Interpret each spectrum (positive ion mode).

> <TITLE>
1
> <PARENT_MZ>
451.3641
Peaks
369.2976 [100] [C22H41O4+ (C2H10O3 lost)]
370.3023 [36]
451.3654 [20] [C24H51O7+ (precursor)]
449.2523 [13]
133.0846 [13]
283.1734 [13] [C12H27O7+]
89.0598 [9]
284.1869 [6]
265.1702 [6]
177.1117 [5]
371.3007 [5]
409.2046 [4]
317.2473 [4]
99.0779 [4]
Assignment: C24H51O7+; most likely C24H50O7 as [M+H]+. No structure assigned. A better scan would help confirm this. Estimated probability 0.91. Retention 6.7 min.
Possible structures for C24H50O7 [M+H]+ (probability): Hexaethylene glycol monododecyl ether, CCCCCCCCCCCCOCCOCCOCCOCCOCCOCCO: 0.30; none of these: 0.70

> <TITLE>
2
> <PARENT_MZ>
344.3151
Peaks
344.3181 [100] [C20H42NO3+ (precursor)]
106.0866 [53] [C4H12NO2+]
342.2717 [33]
283.2605 [18] [C18H35O2+ (C2H7NO lost)]
88.0771 [8]
299.2096 [5]
163.0810 [5]
267.1625 [4]
291.2602 [4]
97.0641 [4] [C6H9O+]
286.9926 [4]
284.2652 [4]
306.3233 [4]
267.2376 [3]
Assignment: C20H42NO3+; most likely C20H41NO3 as [M+H]+. No structure assigned. Likely class: Fatty Acyls. Estimated probability 0.90. Retention 6.7 min.
Possible structures for C20H41NO3 [M+H]+ (probability): N,N-bis(2-hydroxyethyl)hexadecanamide, CCCCCCCCCCCCCCCC(=O)N(CCO)CCO: 0.38; none of these: 0.62

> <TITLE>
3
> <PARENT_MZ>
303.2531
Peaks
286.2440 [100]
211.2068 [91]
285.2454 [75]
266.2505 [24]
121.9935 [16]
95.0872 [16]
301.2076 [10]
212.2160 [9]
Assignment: Ion formula C17H35O4+; adduct and structure open. A better scan would help confirm this. Retention 6.6 min.

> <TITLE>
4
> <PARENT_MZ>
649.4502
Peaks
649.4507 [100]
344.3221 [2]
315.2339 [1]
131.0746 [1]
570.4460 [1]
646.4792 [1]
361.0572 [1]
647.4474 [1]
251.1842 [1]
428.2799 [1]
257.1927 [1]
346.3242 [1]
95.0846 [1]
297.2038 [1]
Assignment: Tentative composition C32H66NaO11+. This ion alone may not settle the call. Retention 6.6 min.

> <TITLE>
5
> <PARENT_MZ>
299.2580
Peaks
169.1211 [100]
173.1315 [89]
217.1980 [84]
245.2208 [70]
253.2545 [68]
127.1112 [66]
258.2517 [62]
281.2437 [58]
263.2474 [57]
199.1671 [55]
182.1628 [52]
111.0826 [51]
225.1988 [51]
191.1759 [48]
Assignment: Precursor loses CH2O2 to 253.2545. Retention 6.6 min.

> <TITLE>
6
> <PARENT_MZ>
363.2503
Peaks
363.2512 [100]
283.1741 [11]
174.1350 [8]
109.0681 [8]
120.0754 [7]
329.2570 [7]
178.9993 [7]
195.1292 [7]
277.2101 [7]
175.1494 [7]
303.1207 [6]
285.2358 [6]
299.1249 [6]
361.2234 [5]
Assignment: Tentative composition C20H36NaO4+. A better scan would help confirm this. Retention 6.6 min.

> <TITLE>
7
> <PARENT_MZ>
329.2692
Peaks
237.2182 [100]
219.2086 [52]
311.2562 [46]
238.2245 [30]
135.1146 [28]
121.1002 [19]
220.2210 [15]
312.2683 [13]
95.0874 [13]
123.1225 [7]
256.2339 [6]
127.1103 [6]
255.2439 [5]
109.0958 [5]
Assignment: Ion formula C19H37O4+; adduct and structure open. A better scan would help confirm this. Some main peaks are unassigned, so the spectrum may be mixed. Retention 6.7 min.

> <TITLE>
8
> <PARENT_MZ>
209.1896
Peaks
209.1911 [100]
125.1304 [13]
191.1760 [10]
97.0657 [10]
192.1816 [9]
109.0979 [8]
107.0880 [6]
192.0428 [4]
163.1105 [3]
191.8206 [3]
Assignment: Tentative composition C14H25O+. Retention 6.6 min.

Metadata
Organism: Homo sapiens
Acquired on: maXis
Preparation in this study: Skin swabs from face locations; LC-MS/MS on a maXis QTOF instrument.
Run details: material: facial skin swab; treatment: Colgate facial cleanser; time: day 14, 0 hours after use
Title: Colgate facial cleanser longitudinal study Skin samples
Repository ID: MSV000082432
